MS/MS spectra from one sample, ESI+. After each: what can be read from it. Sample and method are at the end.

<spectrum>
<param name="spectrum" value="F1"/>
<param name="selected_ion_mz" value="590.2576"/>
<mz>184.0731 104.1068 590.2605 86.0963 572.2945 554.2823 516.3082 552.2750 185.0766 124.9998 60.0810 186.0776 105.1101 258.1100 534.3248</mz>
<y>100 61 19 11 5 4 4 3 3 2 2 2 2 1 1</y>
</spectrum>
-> Low-mass fragments fit 104.1068 C5H14NO+, 86.0963 C5H12N+. Retention time: 13.5 min.

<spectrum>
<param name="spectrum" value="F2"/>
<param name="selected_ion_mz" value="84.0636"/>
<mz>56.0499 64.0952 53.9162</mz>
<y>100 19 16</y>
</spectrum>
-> Ion C4H7N2+, likely [M+H]+ of C4H6N2; structure open. What was isolated is the M+1 isotope of that ion. Estimated probability 0.83. Retention time: 13.5 min.

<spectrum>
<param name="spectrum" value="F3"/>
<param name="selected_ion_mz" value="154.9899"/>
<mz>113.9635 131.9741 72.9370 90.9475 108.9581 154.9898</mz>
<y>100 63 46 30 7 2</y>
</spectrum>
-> Reads as inorganic or metal-containing ion. Estimated probability 0.80. Retention time: 13.5 min.

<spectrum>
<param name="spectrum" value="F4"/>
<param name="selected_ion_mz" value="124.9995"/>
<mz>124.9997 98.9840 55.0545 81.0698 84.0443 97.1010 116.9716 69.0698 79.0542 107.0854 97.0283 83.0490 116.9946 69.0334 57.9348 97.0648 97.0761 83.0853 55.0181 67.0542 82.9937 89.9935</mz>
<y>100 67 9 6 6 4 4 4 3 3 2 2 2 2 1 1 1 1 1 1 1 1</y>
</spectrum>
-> Reads as inorganic or metal-containing ion. A better scan would help confirm this. Estimated probability 0.78. Retention time: 13.6 min.

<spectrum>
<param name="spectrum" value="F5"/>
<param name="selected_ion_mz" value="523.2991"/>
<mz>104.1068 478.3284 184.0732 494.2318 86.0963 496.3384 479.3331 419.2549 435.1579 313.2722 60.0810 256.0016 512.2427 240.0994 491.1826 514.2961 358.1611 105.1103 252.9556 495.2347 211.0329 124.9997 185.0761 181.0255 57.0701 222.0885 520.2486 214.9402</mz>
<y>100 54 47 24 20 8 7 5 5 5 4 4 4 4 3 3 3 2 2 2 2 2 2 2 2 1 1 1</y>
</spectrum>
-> Low-mass fragments fit 104.1068 C5H14NO+, 86.0963 C5H12N+. Retention time: 13.5 min.

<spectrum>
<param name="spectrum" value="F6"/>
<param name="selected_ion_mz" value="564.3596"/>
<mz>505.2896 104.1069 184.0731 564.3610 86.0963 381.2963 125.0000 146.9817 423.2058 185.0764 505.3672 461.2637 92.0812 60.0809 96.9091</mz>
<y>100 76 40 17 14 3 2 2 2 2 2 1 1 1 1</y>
<assignment>"C23H47NaO8P+ (loss of C3H9N)" "C5H14NO+" "" "C26H56NNaO8P+ (precursor)" "C5H12N+" "" "" "" "" "" "" "" "" "" ""</assignment>
</spectrum>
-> Best ion formula, uncertain: C26H56NNaO8P+. Estimated probability 0.50. Retention time: 13.5 min.

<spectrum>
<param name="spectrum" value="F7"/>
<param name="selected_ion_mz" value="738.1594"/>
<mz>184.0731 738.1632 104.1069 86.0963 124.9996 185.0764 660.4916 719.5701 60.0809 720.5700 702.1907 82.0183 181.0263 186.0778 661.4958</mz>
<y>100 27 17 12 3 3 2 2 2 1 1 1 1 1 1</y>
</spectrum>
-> Low-mass fragments fit 104.1069 C5H14NO+, 86.0963 C5H12N+. Retention time: 13.6 min.

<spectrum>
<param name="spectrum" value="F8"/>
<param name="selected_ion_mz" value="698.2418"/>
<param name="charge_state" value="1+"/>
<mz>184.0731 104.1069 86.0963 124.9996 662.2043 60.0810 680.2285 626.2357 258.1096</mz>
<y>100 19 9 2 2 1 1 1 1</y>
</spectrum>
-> Candidate ion formulas, none certain: C28H45NO17P+ 0.61. If C28H45NO17P+: main product ions: 184.0731 C5H15NO4P+, 104.1069 C5H14NO+, 86.0963 C5H12N+. Retention time: 13.6 min.

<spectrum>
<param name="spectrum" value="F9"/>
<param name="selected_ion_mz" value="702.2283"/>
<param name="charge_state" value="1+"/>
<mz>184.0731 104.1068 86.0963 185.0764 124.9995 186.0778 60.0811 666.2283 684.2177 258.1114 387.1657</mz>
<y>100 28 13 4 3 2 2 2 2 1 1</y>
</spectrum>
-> Low-mass fragments fit 104.1068 C5H14NO+, 86.0963 C5H12N+. Candidate ion formulas, none certain: C36H36N3O12+ 0.46. Retention time: 13.6 min.

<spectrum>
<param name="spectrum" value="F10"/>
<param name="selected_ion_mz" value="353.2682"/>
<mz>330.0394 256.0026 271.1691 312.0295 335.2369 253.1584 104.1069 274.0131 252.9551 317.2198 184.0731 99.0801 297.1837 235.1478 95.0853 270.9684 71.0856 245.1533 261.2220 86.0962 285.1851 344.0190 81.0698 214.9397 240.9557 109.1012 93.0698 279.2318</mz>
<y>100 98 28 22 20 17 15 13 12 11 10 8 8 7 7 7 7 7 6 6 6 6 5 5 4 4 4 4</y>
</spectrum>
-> The ion is C21H37O4+. A better scan would help confirm this. Some main peaks are unassigned, so the spectrum may be mixed. Retention time: 13.5 min.

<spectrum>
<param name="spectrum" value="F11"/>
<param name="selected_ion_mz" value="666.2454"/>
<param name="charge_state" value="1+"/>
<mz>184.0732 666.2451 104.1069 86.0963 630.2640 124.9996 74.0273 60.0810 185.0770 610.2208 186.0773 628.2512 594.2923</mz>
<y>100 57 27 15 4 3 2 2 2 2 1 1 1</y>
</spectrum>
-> Low-mass fragments fit 104.1069 C5H14NO+, 86.0963 C5H12N+. Retention time: 13.5 min.

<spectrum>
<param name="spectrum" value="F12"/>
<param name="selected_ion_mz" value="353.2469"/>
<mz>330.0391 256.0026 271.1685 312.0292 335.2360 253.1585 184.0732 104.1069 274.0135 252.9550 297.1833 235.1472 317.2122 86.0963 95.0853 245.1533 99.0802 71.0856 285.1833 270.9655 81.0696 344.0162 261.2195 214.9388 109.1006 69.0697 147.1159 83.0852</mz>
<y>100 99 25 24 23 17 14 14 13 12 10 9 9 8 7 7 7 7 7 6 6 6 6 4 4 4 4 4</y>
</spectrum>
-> The ion is C24H33O2+. A better scan would help confirm this. Retention time: 13.5 min.

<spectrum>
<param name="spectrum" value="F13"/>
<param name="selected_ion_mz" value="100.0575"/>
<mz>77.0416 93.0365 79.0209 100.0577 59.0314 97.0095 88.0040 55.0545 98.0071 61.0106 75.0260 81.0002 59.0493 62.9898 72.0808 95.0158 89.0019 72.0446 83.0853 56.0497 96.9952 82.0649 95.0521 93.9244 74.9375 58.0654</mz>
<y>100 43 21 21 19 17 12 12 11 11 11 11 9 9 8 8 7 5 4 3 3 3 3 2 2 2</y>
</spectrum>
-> No annotation. Retention time: 13.5 min.

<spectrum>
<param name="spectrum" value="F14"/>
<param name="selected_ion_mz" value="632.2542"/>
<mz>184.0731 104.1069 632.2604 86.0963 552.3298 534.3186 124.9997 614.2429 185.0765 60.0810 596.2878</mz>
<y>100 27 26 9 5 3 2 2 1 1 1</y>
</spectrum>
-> Low-mass fragments fit 104.1069 C5H14NO+, 86.0963 C5H12N+. Retention time: 13.5 min.

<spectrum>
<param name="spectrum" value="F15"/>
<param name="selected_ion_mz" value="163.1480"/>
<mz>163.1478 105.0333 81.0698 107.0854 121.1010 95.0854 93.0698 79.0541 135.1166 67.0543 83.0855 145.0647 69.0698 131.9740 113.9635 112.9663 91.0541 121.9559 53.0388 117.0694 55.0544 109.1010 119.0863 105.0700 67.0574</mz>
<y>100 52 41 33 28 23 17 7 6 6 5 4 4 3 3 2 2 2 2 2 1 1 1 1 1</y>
<assignment>"C12H19+ (precursor)" "" "C6H9+ (loss of C6H10)" "C8H11+ (loss of C4H8)" "C9H13+ (loss of C3H6)" "C7H11+ (loss of C5H8)" "C7H9+ (loss of C5H10)" "C6H7+ (loss of C6H12)" "C10H15+ (loss of C2H4)" "C5H7+ (loss of C7H12)" "C6H11+ (loss of C6H8)" "" "C5H9+ (loss of C7H10)" "" "" "" "" "" "" "" "" "" "" "" ""</assignment>
</spectrum>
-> The ion is C12H19+. Estimated probability 0.99. Retention time: 13.5 min.

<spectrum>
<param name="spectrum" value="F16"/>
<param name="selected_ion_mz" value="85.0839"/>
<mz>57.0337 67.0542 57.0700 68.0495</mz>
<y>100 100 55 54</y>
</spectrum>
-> Ion C5H10N+, likely [M+H]+ of C5H9N; structure open. What was isolated is the M+1 isotope of that ion. Estimated probability 0.82. Retention time: 13.6 min.

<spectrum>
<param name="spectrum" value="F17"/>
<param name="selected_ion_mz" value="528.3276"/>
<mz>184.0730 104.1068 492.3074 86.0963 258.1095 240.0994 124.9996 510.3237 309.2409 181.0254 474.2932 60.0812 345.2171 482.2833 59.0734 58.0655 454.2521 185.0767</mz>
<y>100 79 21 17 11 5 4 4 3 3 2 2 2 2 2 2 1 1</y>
<assignment>"C5H15NO4P+" "C5H14NO+" "C24H47NO7P+ (loss of 2 H2O)" "C5H12N+" "C8H21NO6P+" "C8H19NO5P+" "C2H6O4P+" "" "" "" "" "" "" "" "" "" "" ""</assignment>
</spectrum>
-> A weak lead: LPC 16:0;O2, C24H50NO9P, [M+H]+. Estimated probability 0.85. Retention time: 13.5 min.

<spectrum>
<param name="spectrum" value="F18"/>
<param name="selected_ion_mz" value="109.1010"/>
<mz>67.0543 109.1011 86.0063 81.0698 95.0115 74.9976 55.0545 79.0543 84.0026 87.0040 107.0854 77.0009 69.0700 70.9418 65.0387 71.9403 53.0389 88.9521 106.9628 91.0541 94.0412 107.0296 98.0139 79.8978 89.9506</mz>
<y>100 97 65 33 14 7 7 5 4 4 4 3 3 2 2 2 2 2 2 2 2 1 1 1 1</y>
<assignment>"C5H7+ (loss of C3H6)" "C8H13+ (precursor)" "" "C6H9+ (loss of C2H4)" "" "" "C4H7+ (loss of C4H6)" "C6H7+ (loss of C2H6)" "" "" "" "" "" "" "" "" "" "" "" "" "" "" "" "" ""</assignment>
</spectrum>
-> Best ion formula, uncertain: C8H13+. Estimated probability 0.63. Retention time: 13.5 min.

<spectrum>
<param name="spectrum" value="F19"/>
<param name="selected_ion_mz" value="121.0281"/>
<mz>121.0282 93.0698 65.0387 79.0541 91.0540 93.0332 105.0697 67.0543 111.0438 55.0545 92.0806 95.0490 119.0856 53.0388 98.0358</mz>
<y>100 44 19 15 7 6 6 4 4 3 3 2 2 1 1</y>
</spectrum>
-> The ion is C7H5O2+. Retention time: 13.6 min.

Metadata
Organism: Homo sapiens
Preparation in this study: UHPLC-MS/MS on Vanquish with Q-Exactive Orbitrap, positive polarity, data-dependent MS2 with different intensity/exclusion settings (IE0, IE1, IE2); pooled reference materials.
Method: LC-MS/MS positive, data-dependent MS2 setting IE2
Material: serum (reference material SRM 971)
Dataset: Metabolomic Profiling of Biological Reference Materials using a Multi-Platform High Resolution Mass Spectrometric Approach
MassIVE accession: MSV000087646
